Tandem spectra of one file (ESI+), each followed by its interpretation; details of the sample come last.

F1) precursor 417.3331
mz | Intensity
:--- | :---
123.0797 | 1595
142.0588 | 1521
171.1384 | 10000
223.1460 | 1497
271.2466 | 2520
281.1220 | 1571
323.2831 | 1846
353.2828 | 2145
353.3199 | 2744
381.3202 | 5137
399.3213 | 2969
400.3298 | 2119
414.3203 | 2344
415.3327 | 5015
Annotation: Best ion formula, uncertain: C27H45O3+. A better scan would help confirm this. Much of the strong signal is not assigned to this ion. RT 7.3 min.

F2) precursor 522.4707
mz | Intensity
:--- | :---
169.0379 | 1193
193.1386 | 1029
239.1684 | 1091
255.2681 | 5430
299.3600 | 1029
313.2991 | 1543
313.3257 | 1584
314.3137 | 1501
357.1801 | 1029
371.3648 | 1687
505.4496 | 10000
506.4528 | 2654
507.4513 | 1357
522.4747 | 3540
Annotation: Best ion formula, uncertain: C29H64NO6+. This ion alone may not settle the call. RT 8.5 min.

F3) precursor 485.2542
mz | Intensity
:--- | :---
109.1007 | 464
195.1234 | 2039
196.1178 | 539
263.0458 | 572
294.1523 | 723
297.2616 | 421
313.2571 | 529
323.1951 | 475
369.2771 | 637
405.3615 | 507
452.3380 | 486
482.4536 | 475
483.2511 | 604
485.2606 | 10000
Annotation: Low-mass fragments fit 109.1007 C8H13+. No formula scored well. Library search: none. RT 7.1 min.

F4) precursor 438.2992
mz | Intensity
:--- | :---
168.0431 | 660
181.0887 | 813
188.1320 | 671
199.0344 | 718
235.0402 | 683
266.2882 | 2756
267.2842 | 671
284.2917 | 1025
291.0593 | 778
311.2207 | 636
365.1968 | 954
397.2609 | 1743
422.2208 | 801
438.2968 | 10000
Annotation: Ion formula C21H45NO6P+; adduct and structure open. A better scan would help confirm this. RT 6.0 min.

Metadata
Species: Homo sapiens
MS platform: maXis
Preparation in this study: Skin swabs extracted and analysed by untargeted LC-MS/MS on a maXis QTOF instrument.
Clinical group: healthy
Material: skin swab
Project: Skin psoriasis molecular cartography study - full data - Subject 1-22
Keywords: Skin, Psoriasis
